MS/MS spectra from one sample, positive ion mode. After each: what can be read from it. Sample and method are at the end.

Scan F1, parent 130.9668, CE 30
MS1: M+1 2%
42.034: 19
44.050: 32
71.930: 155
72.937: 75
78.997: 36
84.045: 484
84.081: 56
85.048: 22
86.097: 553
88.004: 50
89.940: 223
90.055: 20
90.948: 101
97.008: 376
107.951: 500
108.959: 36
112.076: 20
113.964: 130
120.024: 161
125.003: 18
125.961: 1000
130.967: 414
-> Reads as iron adduct ion (FeC2H5NO2+). This scan alone may not settle the call. Retention 0.8 min.

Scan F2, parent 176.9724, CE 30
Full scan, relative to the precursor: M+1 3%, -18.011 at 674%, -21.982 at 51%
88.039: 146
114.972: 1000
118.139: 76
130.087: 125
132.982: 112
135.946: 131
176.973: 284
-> Likely inorganic or metal-containing ion. This scan alone may not settle the call. Retention 0.8 min.

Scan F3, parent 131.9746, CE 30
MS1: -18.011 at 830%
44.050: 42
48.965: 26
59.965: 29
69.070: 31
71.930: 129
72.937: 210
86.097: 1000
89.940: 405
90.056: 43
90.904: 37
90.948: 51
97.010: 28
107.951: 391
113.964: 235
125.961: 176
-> Precursor loses H2O to 113.964. Retention 0.8 min.

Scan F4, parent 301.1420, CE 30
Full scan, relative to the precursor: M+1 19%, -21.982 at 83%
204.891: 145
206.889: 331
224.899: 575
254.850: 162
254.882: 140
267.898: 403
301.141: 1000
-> Ion formula C16H22NaO4+; adduct and structure open. This ion alone may not settle the call. Some main peaks are unassigned, so the spectrum may be mixed. Retention 0.8 min.

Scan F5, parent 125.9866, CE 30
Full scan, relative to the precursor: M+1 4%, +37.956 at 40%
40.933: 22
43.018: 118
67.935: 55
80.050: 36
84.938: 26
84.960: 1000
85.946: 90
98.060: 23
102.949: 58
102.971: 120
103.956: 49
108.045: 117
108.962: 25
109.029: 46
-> Reads as calcium adduct ion (CaC3H4NO2+). Retention 0.8 min.

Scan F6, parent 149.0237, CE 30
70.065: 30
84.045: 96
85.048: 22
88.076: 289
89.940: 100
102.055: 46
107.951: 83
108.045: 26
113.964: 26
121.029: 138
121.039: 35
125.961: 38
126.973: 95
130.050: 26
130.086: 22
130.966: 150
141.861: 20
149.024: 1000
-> Precursor loses CO to 121.029. Small ions: 102.055 C4H8NO2+, 84.045 C4H6NO+, 70.065 C4H8N+. The spectrum may be mixed. Retention 0.8 min.

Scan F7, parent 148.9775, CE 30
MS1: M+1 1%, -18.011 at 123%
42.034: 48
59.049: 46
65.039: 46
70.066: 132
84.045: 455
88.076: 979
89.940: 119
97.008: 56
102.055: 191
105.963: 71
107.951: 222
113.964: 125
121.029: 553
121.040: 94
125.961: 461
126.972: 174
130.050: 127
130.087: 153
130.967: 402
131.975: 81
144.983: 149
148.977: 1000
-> Likely inorganic or metal-containing ion. This scan alone may not settle the call. Retention 0.8 min.

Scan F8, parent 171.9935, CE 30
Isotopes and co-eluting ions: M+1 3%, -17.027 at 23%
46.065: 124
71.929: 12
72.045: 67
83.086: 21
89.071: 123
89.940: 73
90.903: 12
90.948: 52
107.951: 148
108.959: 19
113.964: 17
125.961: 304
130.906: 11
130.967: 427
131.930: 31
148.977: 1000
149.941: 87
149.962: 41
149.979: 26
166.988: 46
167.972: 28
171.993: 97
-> Likely inorganic or metal-containing ion. Retention 0.8 min.

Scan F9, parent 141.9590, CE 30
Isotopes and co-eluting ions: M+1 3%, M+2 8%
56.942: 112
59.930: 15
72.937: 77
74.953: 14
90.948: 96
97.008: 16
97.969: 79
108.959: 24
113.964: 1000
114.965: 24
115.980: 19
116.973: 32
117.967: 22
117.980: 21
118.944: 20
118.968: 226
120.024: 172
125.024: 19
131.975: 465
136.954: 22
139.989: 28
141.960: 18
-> Likely inorganic or metal-containing ion. Retention 0.8 min.

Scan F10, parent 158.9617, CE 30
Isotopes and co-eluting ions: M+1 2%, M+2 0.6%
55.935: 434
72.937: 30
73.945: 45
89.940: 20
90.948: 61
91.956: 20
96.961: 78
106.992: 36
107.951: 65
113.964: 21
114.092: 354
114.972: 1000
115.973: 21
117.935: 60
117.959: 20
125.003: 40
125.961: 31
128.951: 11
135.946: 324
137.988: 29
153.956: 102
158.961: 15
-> Likely inorganic or metal-containing ion. Retention 0.8 min.

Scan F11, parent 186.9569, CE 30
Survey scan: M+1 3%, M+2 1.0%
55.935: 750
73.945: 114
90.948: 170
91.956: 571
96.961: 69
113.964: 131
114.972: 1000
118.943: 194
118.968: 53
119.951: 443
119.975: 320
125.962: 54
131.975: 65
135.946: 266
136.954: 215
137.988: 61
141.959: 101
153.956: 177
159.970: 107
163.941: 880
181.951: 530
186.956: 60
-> Likely inorganic or metal-containing ion. Retention 0.8 min.

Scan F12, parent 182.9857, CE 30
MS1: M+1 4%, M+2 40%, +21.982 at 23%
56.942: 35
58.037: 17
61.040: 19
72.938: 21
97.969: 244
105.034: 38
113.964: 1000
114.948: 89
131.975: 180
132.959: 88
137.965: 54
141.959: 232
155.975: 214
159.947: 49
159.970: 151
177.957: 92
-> Likely inorganic or metal-containing ion. Retention 0.8 min.

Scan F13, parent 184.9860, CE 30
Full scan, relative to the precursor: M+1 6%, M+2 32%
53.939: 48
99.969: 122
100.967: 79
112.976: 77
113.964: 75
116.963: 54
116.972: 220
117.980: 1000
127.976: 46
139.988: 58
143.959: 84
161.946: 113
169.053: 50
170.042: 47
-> Likely inorganic or metal-containing ion. Retention 0.8 min.

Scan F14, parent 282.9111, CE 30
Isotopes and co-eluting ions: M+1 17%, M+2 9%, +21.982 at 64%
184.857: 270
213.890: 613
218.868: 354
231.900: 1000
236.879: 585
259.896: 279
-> Likely inorganic or metal-containing ion. Retention 0.8 min.

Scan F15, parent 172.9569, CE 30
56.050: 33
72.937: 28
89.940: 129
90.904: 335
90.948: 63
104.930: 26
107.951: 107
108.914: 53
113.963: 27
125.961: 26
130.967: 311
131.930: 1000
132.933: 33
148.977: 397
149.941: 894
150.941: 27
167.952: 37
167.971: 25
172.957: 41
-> Likely inorganic or metal-containing ion. The spectrum may be mixed. Retention 0.8 min.

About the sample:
Organism: Acinetobacter johnsonii
Acquired on: Thermo Orbitrap Exploris 120
Strain: isolate F22
Material: sterilized milk culture
Group: psychrophile
Method: positive ion mode
Treatment: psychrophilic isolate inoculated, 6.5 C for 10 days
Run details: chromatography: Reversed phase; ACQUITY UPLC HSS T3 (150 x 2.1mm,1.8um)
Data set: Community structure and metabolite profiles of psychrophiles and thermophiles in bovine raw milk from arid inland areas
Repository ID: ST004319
